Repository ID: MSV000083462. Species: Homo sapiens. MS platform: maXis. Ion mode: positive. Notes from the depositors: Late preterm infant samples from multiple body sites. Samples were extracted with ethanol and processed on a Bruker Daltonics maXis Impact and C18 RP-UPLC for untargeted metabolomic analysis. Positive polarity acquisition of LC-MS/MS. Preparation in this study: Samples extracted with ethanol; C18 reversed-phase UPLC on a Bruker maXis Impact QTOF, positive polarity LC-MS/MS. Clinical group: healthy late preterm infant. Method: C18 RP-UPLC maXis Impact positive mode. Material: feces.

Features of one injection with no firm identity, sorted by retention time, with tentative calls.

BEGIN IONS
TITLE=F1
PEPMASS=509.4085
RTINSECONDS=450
71.0875 112 C5H11+
85.1033 199
87.0460 47 C4H7O2+
89.0615 930
90.0657 54
99.1182 43 C7H15+
113.1345 39
117.0932 43
127.1503 43
133.0877 999
134.0906 54
177.1138 310
183.2124 93 C13H27+
221.1404 50
239.1513 31
274.1809 44
283.1781 70 C12H27O7+
296.1956 531
296.6980 115
327.2045 92 C14H31O8+
507.3136 60
END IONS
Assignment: C27H57O8+; most likely C27H56O8 as [M+H]+. No structure assigned. A better scan would help confirm this.
Ranked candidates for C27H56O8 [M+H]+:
- CCCCCCCCCCCCCOCCOCCOCCOCCOCCOCCOCCO, p=0.08
- CC(C)CCCCCCCCCCOCCOCCOCCOCCOCCOCCOCCO, p=0.06
- something else, p=0.86

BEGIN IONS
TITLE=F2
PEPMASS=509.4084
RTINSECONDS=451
71.0874 82 C5H11+
85.1036 225
89.0616 938
90.0660 45
107.0712 34
111.1176 38
113.1336 32
117.0915 32
127.1497 61 C9H19+
133.0876 999
134.0911 66
177.1139 370
183.2126 106 C13H27+
221.1401 30
239.1512 47 C10H23O6+
274.1815 53
283.1762 58 C12H27O7+
296.1957 223
296.6971 91
327.2055 102 C14H31O8+
507.3130 49
END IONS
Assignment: C27H57O8+; most likely C27H56O8 as [M+H]+. No structure assigned. A better scan would help confirm this.
Ranked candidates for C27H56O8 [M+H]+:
- CCCCCCCCCCCCCOCCOCCOCCOCCOCCOCCOCCO, p=0.09
- CC(C)CCCCCCCCCCOCCOCCOCCOCCOCCOCCOCCO, p=0.07
- something else, p=0.84

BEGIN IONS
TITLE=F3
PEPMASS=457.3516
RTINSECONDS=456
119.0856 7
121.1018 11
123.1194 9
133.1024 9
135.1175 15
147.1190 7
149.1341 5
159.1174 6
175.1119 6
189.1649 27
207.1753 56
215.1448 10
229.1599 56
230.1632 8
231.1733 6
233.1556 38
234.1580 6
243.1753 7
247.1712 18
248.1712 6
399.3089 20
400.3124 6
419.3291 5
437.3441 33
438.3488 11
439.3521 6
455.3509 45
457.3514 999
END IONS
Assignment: Best ion formula, uncertain: C24H50NaO6+. Another ion of the same compound would help confirm this.

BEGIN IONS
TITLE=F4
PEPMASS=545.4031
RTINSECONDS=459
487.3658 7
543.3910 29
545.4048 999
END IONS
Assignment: Best ion formula, uncertain: C28H58NaO8+. Another ion of the same compound would help confirm this.

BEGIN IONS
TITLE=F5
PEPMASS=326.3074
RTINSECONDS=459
62.0632 139
69.0724 231
79.0565 103
81.0719 299 C6H9+
83.0864 217 C6H11+
93.0694 132 C7H9+
95.0874 410 C7H11+
97.0652 79 C6H9O+
97.1026 144 C7H13+
98.0623 47
107.0878 148
109.1021 268 C8H13+
111.1178 66 C8H15+
121.1024 397 C9H13+
123.1175 85 C9H15+
125.0966 37
135.1178 247 C10H15+
149.1325 108 C11H17+
151.1513 42
163.1528 77
207.0571 39
247.2436 71 C18H31+ loss of C2H9NO2
265.2555 92 C18H33O+ loss of C2H7NO
266.2569 40
308.2955 999 C20H38NO+ loss of H2O
309.2812 494 C20H37O2+ loss of NH3
310.2847 74
326.3094 159 C20H40NO2+ (precursor)
END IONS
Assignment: Best ion formula, uncertain: C20H40NO2+. A better scan would help confirm this.

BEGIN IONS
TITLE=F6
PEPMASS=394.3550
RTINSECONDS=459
71.0882 148
85.1027 176 C6H13+
89.0618 999
90.0660 36
99.1191 38
107.0710 84 C4H11O3+
133.0878 721
134.0914 32
151.0979 198 C6H15O4+
157.1020 42
177.1139 134
183.2119 62 C13H27+
195.1242 728 C8H19O5+
196.1275 51
230.1559 74
251.0801 40
333.3021 39
377.3259 129 C21H45O5+ loss of NH3
378.3312 47
391.7578 51
END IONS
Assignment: C21H48NO5+; most likely C21H44O5 as [M+NH4]+. No structure assigned. Likely class: Organooxygen compounds.
Ranked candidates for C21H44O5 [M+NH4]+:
- 2-[2-[2-(2-tridecoxyethoxy)ethoxy]ethoxy]ethanol, CCCCCCCCCCCCCOCCOCCOCCOCCO, p=0.13
- 2-[2-[2-(2-tridecan-7-yloxyethoxy)ethoxy]ethoxy]ethanol, CCCCCCC(CCCCCC)OCCOCCOCCOCCO, p=0.06
- CCCCCCCCCCCC(C)OCCOCCOCCOCCO (in silico), p=0.04
- something else, p=0.77

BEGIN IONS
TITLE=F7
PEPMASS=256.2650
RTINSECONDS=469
83.0881 17
88.0780 106
100.0758 16 C5H10NO+
102.0932 85 C5H12NO+
114.0925 15 C6H12NO+
116.1094 41
128.1101 15
130.1236 53 C7H16NO+
158.1558 20 C9H20NO+ loss of C7H14
256.2652 999 C16H34NO+ (precursor)
END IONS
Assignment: [M+H]+ of C16H33NO; probably Palmitamide, CCCCCCCCCCCCCCCC(N)=O or a near isomer. Likely class: Fatty Acyls.
Ranked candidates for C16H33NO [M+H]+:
- Palmitamide, CCCCCCCCCCCCCCCC(N)=O, p=0.76
- something else, p=0.24

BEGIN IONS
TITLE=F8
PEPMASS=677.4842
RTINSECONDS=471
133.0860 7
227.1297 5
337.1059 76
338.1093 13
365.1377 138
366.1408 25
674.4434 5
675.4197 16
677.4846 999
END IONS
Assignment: Best ion formula, uncertain: C34H70NaO11+. Another ion of the same compound would help confirm this.
